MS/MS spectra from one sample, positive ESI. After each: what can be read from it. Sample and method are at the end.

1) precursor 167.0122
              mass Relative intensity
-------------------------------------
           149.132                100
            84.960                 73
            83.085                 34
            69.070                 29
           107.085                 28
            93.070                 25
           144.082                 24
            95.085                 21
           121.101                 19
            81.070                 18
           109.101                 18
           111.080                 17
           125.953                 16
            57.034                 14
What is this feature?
Reads as inorganic or metal-containing ion. A better scan would help confirm this. Retention 302 s.

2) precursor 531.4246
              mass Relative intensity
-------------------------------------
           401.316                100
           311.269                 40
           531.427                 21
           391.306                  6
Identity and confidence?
C31H55N4O3+; most likely C31H54N4O3 as [M+H]+. No structure assigned. A better scan would help confirm this. Retention 303 s.
Annotated peaks: m/z 311.269 C18H35N2O2+; m/z 391.306 C22H39N4O2+; m/z 401.316 C25H41N2O2+; m/z 531.427 C31H55N4O3+ precursor

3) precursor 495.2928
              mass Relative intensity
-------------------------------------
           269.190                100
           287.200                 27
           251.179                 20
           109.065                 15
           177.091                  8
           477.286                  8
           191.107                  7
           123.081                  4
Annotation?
Tentative composition C27H43O8+. Retention 303 s.
Annotated peaks: m/z 109.065 C7H9O+; m/z 177.091 C11H13O2+; m/z 191.107 C12H15O2+; m/z 251.179 C19H23+; m/z 269.190 C19H25O+; m/z 287.200 C19H27O2+; m/z 477.286 C27H41O7+

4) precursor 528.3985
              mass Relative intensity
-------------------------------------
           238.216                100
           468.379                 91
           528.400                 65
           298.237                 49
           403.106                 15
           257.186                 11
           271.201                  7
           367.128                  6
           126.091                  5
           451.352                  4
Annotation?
C28H54N3O6+; most likely C28H53N3O6 as [M+H]+. No structure assigned. Retention 304 s.
Annotated peaks: m/z 126.091 C7H12NO+; m/z 238.216 C15H28NO+; m/z 257.186 C13H25N2O3+; m/z 271.201 C14H27N2O3+; m/z 298.237 C17H32NO3+; m/z 451.352 C26H47N2O4+; m/z 468.379 C26H50N3O4+; m/z 528.400 C28H54N3O6+ precursor

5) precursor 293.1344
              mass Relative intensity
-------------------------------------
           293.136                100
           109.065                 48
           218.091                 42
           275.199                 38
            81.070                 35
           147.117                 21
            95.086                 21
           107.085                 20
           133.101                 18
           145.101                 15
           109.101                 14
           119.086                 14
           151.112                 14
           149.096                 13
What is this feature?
Tentative composition C14H22NaO5+. Retention 304 s.
Annotated peaks: m/z 81.070 C6H9+; m/z 95.086 C7H11+; m/z 107.085 C8H11+; m/z 109.065 C7H9O+; m/z 109.101 C8H13+; m/z 119.086 C9H11+; m/z 133.101 C10H13+; m/z 145.101 C11H13+; m/z 147.117 C11H15+; m/z 149.096 C10H13O+; m/z 151.112 C10H15O+; m/z 218.091 C11H15NaO3+•; m/z 293.136 C14H22NaO5+ precursor

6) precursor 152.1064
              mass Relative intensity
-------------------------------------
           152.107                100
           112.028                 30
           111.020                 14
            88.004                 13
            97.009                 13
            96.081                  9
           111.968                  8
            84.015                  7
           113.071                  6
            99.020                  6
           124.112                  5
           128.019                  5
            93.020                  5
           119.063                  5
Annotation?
Tentative composition C9H14NO+. The call may need more than this one scan. Retention 304 s.

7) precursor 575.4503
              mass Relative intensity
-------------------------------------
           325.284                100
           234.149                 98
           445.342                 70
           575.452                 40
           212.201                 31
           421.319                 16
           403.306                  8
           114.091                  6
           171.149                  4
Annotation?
C33H59N4O4+; most likely C33H58N4O4 as [M+H]+. No structure assigned. Retention 305 s.
Annotated peaks: m/z 114.091 C6H12NO+; m/z 171.149 C9H19N2O+; m/z 212.201 C13H26NO+; m/z 234.149 C14H20NO2+; m/z 325.284 C19H37N2O2+; m/z 403.306 C23H39N4O2+; m/z 445.342 C27H45N2O3+; m/z 575.452 C33H59N4O4+ precursor

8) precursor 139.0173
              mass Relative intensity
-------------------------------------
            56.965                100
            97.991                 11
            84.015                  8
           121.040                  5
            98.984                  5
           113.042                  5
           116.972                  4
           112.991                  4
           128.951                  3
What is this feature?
Reads as calcium adduct ion (CaC4H7N2O+). Retention 305 s.

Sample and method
Organism or sample type: Equus quagga boehmi
MS platform: Q Exactive
Study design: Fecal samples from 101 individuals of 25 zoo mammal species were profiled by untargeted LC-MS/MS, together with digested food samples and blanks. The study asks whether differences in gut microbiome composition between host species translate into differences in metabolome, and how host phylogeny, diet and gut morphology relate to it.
Method: LC-MS/MS, Q Exactive, DDA
Material: feces
Extract: 50% methanol
Project: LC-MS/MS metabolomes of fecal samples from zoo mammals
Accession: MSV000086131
